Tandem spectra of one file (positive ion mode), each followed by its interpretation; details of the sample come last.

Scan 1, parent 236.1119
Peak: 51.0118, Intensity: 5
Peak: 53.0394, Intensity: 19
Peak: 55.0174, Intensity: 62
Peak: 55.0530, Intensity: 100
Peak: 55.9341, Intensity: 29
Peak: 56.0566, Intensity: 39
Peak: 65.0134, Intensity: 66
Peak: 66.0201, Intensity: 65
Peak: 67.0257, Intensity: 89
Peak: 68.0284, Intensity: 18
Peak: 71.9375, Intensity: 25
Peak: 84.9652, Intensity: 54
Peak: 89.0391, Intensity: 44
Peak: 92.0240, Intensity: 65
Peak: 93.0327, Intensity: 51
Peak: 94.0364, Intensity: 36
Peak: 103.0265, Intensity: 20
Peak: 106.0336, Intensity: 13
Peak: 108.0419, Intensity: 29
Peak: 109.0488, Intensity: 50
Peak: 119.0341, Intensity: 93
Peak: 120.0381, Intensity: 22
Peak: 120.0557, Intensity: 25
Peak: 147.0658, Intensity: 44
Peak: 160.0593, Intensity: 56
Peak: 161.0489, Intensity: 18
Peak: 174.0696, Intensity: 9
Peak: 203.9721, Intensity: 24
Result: Small ions: 89.0391 C7H5+, 55.0530 C4H7+, 55.0174 C3H3O+, 53.0394 C4H5+. Eluted at 0.4 min.

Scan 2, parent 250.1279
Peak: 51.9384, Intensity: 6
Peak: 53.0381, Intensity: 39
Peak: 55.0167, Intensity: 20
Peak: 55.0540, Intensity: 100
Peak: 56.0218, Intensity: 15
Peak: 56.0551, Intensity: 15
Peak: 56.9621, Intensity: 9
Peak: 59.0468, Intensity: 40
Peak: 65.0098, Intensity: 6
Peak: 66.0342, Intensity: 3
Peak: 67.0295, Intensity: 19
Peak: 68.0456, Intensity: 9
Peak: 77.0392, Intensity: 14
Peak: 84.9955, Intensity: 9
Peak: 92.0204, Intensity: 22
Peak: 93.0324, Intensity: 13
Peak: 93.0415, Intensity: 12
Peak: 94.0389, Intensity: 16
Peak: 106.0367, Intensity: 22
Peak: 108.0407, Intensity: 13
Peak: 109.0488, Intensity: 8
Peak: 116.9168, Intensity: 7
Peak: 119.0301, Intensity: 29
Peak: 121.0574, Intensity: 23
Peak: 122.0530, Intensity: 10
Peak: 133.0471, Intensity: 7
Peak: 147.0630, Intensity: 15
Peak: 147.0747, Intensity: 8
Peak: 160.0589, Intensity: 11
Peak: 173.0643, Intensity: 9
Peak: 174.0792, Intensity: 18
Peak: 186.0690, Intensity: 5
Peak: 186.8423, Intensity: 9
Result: Small ions: 77.0392 C6H5+, 67.0295 C3H3N2+, 55.0540 C4H7+, 55.0167 C3H3O+. Eluted at 0.5 min.

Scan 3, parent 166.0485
Peak: 50.0133, Intensity: 21
Peak: 51.0225, Intensity: 100 <C4H3+>
Peak: 51.9396, Intensity: 8
Peak: 52.0144, Intensity: 6
Peak: 52.0310, Intensity: 5
Peak: 53.0023, Intensity: 22 <C3HO+>
Peak: 53.0374, Intensity: 38 <C4H5+>
Peak: 55.9341, Intensity: 13
Peak: 56.9778, Intensity: 8
Peak: 63.0221, Intensity: 17 <C5H3+>
Peak: 64.0295, Intensity: 7
Peak: 65.0399, Intensity: 55 <C5H5+>
Peak: 68.0471, Intensity: 4
Peak: 72.9352, Intensity: 10
Peak: 75.0138, Intensity: 4
Peak: 80.0475, Intensity: 36
Peak: 92.0457, Intensity: 16
Peak: 108.0410, Intensity: 25
Peak: 114.0441, Intensity: 10
Result: Ion formula probably C8H8NO3+. Eluted at 0.6 min.

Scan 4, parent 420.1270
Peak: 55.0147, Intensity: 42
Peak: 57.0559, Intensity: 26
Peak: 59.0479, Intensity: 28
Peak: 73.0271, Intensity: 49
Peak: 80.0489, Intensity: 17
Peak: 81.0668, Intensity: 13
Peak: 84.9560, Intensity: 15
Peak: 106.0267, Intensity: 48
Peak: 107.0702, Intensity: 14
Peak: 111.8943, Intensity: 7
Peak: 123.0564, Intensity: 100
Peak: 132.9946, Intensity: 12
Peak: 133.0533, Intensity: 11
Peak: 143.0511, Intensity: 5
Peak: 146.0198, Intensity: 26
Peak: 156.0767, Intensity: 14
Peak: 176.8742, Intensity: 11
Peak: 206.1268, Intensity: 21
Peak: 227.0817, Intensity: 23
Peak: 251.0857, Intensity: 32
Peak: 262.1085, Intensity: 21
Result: Small ions: 73.0271 C3H5O2+, 59.0479 C3H7O+. Eluted at 1.4 min.

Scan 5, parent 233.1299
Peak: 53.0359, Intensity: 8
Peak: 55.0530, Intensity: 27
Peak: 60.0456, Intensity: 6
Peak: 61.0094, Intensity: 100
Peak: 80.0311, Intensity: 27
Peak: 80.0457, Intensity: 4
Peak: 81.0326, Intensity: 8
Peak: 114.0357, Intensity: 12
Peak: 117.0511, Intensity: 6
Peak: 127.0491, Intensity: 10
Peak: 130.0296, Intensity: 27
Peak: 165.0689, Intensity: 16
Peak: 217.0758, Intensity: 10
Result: Precursor loses C5H8 to 165.0689. Small ions: 60.0456 C2H6NO+, 55.0530 C4H7+. Eluted at 1.5 min.

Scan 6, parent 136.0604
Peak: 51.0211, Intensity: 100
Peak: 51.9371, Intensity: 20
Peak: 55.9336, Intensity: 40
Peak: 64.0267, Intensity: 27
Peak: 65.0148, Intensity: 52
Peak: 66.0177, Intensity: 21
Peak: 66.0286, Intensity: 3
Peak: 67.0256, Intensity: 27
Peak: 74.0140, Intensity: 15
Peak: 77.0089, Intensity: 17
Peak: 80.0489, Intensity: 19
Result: Ion formula probably C5H6N5+. Much of the strong signal is not assigned to this ion. Eluted at 1.9 min.

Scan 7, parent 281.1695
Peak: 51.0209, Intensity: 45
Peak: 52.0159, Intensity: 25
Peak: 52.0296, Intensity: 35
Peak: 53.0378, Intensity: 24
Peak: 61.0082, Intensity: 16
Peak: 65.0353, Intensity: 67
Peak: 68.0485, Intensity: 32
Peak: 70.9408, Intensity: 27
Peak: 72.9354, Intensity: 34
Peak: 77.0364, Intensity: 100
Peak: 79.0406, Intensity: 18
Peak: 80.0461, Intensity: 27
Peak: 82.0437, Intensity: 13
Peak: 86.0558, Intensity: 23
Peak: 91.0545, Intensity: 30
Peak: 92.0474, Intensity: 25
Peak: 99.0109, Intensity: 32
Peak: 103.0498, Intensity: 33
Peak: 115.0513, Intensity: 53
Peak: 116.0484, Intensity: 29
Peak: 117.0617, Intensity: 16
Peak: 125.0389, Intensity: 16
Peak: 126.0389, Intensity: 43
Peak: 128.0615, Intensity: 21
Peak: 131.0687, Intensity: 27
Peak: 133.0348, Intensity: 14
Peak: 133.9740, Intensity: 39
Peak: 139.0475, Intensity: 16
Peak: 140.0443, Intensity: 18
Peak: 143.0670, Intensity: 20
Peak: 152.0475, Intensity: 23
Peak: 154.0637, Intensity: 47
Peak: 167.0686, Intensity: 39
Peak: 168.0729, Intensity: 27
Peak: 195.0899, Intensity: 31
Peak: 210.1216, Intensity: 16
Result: Small ions: 91.0545 C7H7+. Eluted at 1.9 min.

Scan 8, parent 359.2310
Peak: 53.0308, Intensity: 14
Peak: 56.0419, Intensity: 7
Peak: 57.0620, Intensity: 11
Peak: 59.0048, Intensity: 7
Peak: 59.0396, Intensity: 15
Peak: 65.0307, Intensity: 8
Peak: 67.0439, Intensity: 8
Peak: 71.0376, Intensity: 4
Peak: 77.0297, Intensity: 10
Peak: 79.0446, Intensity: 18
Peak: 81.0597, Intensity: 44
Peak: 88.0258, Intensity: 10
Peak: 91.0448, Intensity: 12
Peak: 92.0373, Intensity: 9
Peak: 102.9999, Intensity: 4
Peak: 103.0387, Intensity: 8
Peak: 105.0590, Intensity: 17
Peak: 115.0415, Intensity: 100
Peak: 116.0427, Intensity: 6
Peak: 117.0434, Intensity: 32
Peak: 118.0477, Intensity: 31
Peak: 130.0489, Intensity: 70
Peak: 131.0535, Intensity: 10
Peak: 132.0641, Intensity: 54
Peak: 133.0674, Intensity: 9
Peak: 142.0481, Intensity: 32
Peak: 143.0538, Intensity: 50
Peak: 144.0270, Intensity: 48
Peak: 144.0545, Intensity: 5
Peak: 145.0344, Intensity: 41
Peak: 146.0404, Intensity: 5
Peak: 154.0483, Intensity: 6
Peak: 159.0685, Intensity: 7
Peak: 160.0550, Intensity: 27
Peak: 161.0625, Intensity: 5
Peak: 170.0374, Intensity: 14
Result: The ion is C21H31N2O3+. A better scan would help confirm this. Much of the strong signal is not assigned to this ion. Eluted at 2.4 min.

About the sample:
Organism or sample type: Antarctic bacteria
MS platform: Agilent QTOF
Sample metadata: medium: ISP4
Study: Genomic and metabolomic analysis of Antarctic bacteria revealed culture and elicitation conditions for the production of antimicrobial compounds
